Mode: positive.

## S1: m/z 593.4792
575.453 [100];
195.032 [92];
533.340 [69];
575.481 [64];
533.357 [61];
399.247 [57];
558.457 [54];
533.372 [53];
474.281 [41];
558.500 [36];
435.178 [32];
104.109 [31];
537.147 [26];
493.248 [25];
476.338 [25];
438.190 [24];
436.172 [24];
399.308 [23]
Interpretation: Ion formula probably C36H65O6+. This scan alone may not settle the call. Retention time: 122 s.

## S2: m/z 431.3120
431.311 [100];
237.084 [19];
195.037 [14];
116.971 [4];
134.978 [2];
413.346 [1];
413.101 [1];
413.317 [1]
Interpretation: Ion formula probably C25H44NaO4+. This ion alone may not settle the call. Retention time: 123 s.

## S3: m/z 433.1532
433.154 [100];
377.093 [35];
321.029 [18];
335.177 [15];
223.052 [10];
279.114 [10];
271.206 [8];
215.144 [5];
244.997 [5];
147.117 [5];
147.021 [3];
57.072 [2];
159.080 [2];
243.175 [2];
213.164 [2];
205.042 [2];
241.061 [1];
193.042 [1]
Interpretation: Neutral losses: C4H8 to 377.093, H3PO4 to 335.177. Fragments with one fitting formula: 147.117 C11H15+. Formula candidates: C24H27NaO4P+, score 0.09. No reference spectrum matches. Retention time: 129 s.

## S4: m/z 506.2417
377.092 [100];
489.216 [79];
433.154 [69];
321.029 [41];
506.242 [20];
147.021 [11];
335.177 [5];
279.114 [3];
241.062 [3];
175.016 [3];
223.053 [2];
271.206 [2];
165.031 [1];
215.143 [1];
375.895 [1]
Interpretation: Likely formula C23H38O7P2 ([M+NH4]+, ion C23H42NO7P2+). Retention time: 131 s.
Candidates for C23H38O7P2 [M+NH4]+, with the chance of each: CC(C)(C)c1cc(C(C)(C)C)c(OP2OCC3(CO2)COP(=O)(O)OC3)c(C(C)(C)C)c1 (in silico) (18%); not listed (82%)
Peaks: 506.242 C23H42NO7P2+ precursor; 489.216 C23H39O7P2+ loss of NH3; 433.154 C19H31O7P2+ loss of C4H11N; 377.092 C15H23O7P2+; 321.029 C11H15O7P2+; 147.021 C5H8O3P+

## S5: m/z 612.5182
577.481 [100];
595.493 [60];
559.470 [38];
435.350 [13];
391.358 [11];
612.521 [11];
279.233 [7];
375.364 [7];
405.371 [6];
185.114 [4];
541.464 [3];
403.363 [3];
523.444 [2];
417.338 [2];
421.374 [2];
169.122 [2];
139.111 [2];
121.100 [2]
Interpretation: Likely formula C36H66O6 ([M+NH4]+, ion C36H70NO6+). Retention time: 132 s.
Peaks: 612.521 C36H70NO6+ precursor; 595.493 C36H67O6+ loss of NH3; 577.481 C36H65O5+ loss of H2O + NH3; 559.470 C36H63O4+ loss of 2 H2O + NH3; 405.371 C27H49O2+; 391.358 C26H47O2+; 375.364 C26H47O+; 279.233 C18H31O2+

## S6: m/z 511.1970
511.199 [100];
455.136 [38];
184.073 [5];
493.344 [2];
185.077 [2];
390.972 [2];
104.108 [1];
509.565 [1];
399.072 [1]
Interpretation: Likely formula C23H38O7P2 ([M+Na]+, ion C23H38NaO7P2+). This ion alone may not settle the call. Retention time: 134 s.
Peaks: 511.199 C23H38NaO7P2+ precursor; 455.136 C19H30NaO7P2+ loss of C4H8; 184.073 C9H12O4+•

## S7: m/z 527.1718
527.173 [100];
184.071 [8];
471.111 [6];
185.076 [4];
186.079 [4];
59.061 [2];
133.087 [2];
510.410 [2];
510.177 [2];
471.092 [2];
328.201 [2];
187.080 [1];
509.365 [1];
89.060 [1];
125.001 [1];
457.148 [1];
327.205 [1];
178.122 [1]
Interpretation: Neutral losses: C4H8 to 471.111. Fragments with one fitting formula: 133.087 C6H13O3+, 89.060 C4H9O2+, 59.061 C2H7N2+. Formula: undetermined. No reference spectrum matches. Retention time: 134 s.

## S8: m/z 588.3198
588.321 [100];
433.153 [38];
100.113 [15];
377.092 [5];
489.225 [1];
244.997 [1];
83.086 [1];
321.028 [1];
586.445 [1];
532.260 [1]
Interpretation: Formula candidates: C29H50NO9S+, score 0.79. Under C29H50NO9S+: fragment formulas: 433.153 C19H29O9S+, 377.092 C15H21O9S+, 100.113 C6H14N+. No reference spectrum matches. Retention time: 135 s.

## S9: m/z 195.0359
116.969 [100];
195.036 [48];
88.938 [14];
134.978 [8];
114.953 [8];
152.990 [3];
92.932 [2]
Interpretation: Likely inorganic or metal-containing ion. Retention time: 136 s.

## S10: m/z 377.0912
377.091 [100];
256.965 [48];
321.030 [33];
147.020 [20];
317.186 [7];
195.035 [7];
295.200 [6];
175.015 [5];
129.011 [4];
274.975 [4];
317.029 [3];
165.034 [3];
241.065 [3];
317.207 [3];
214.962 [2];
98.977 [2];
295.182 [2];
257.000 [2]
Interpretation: Reads as iron adduct ion (FeC17H23NO5+). Retention time: 136 s.

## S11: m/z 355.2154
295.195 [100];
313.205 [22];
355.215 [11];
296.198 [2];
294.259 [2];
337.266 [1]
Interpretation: Neutral losses: C2H2O to 313.205, C2H4O2 to 295.195. Formula: undetermined. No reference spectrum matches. Retention time: 138 s.

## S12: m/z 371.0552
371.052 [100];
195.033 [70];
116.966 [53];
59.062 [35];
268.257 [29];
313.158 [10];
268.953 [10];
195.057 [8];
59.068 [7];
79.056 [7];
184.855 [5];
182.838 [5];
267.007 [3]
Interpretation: Likely metal adduct ion. This scan alone may not settle the call. Retention time: 138 s.

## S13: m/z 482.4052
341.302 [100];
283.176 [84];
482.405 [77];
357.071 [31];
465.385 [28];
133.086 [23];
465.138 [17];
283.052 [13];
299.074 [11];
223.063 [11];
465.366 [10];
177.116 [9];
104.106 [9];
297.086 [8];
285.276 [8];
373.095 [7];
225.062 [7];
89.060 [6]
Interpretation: Ion formula C25H56NO7+; adduct and structure open. This scan alone may not settle the call. Retention time: 139 s.

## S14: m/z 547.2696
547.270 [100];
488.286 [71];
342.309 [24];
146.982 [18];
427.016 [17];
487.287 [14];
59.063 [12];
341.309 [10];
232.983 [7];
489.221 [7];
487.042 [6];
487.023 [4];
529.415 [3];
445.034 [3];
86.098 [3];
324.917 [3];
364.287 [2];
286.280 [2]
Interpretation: Ion formula probably C25H45N2O7P2+. This ion alone may not settle the call. Retention time: 139 s.

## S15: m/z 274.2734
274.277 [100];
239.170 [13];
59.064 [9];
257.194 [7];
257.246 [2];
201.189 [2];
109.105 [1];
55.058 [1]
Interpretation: Ion formula C16H36NO2+; adduct and structure open. Retention time: 141 s.

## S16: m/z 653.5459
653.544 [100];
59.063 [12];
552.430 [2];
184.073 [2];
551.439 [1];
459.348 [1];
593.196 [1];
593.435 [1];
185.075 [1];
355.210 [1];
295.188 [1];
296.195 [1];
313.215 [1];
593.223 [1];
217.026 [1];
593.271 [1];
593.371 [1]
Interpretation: Ion formula C38H73N2O6+; adduct and structure open. This ion alone may not settle the call. Retention time: 143 s.

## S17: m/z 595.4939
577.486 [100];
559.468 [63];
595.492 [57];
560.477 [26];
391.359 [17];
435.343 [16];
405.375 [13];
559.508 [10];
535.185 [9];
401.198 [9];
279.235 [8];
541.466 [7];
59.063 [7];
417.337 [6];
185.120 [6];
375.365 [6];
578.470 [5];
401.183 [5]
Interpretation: Likely formula C36H66O6 ([M+H]+, ion C36H67O6+). This scan alone may not settle the call. Retention time: 147 s.
Candidates for C36H66O6 [M+H]+, with the chance of each: CCCCCCC(O)CC=CCCCCCCC(C(=O)O)C(=CCC(O)CCCCCC)CCCCCCCC(=O)O (4%); CCCCCCC(O)CC=CCCCCCCC(C(=O)O)C(=CCCCCCCCCO)CCCCCCCC(=O)O (3%); not listed (93%)
Peaks: 595.492 C36H67O6+ precursor; 577.486 C36H65O5+ loss of H2O; 541.466 C36H61O3+ loss of 3 H2O; 405.375 C27H49O2+; 391.359 C26H47O2+; 375.365 C26H47O+; 279.235 C18H31O2+

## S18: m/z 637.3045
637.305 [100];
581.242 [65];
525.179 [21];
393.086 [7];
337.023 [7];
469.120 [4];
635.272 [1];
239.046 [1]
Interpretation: Ion formula probably C33H51O8P2+. This ion alone may not settle the call. Retention time: 159 s.
Peaks: 637.305 C33H51O8P2+ precursor; 581.242 C29H43O8P2+ loss of C4H8; 525.179 C25H35O8P2+; 469.120 C21H27O8P2+; 393.086 C15H23O8P2+

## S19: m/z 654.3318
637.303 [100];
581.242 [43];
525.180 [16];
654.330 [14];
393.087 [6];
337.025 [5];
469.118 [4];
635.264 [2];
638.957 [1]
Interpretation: Tentatively CC(C)(C)c1ccc(OP2(=O)OCC3(CO2)COP(=O)(Oc2ccc(C(C)(C)C)cc2C(C)(C)C)OC3)c(C(C)(C)C)c1 (C33H50O8P2, [M+NH4]+). Retention time: 159 s.
Candidates for C33H50O8P2 [M+NH4]+, with the chance of each: CC(C)(C)c1ccc(OP2(=O)OCC3(CO2)COP(=O)(Oc2ccc(C(C)(C)C)cc2C(C)(C)C)OC3)c(C(C)(C)C)c1 (63%); not listed (37%)
Peaks: 654.330 C33H54NO8P2+ precursor; 637.303 C33H51O8P2+ loss of NH3; 581.242 C29H43O8P2+ loss of C4H11N; 525.180 C25H35O8P2+; 393.087 C15H23O8P2+

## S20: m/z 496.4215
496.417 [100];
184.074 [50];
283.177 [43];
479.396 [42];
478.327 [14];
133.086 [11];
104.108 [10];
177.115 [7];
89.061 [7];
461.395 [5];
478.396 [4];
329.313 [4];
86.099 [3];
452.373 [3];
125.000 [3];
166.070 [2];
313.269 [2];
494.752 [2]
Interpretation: Neutral losses: NH3 to 479.396. Fragments with one fitting formula: 104.108 C5H14NO+, 89.061 C4H9O2+. Formula: undetermined. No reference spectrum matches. Retention time: 162 s.

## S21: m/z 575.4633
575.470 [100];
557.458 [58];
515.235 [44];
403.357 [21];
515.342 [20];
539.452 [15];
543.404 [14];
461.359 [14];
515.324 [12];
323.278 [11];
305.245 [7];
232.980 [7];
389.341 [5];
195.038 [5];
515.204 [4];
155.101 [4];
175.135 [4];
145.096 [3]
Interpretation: Ion formula probably C36H63O5+. This scan alone may not settle the call. Retention time: 162 s.

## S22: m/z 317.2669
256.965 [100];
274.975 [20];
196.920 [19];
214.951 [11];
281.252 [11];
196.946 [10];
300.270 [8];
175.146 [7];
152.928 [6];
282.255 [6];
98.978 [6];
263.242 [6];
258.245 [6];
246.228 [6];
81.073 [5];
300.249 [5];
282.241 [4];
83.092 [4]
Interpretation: Ion formula C18H37O4+; adduct and structure open. This scan alone may not settle the call. Much of the strong signal is not assigned to this ion. Retention time: 170 s.

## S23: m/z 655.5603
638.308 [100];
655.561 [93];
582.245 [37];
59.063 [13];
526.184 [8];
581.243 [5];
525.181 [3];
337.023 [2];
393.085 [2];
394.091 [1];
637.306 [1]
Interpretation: Ion formula probably C38H75N2O6+. This ion alone may not settle the call. Much of the strong signal is not assigned to this ion. Retention time: 174 s.

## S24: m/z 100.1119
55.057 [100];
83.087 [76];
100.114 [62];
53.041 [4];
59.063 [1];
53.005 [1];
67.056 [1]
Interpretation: Ion formula C6H14N+; adduct and structure open. Retention time: 175 s.

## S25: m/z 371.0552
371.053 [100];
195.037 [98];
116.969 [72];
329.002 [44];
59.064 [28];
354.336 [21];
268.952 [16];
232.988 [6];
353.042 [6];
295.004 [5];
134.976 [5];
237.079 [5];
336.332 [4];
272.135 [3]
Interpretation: Likely metal adduct ion. Retention time: 178 s.

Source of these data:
Source: Homo sapiens
Sample metadata: method: QTOF positive mode; time: baseline before first ECT; treatment: electroconvulsive therapy; material: blood plasma; clinical group: treatment-resistant depression
Project: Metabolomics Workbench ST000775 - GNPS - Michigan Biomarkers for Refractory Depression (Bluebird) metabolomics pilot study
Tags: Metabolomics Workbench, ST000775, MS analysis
